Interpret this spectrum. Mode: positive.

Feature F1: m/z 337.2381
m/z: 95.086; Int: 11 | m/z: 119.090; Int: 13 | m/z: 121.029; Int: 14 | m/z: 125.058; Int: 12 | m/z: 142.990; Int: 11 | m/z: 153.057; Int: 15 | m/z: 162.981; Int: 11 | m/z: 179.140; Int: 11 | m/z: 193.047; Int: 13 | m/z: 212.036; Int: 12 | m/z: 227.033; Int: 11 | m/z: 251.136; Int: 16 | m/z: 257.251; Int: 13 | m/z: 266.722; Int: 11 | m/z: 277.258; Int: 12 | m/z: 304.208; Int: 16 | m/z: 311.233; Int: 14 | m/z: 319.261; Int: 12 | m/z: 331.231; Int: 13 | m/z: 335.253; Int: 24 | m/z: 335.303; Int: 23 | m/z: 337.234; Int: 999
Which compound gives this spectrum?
Composition C18H34NaO4+; not identified further. This ion alone may not settle the call. Eluted at 7.5 min.

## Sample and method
Organism or sample type: Homo sapiens
MS platform: maXis
Study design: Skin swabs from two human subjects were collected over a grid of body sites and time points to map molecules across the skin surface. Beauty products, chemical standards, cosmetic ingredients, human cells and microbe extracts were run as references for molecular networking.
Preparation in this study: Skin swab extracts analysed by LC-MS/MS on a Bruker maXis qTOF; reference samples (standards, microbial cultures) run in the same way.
Material: skin swab
Data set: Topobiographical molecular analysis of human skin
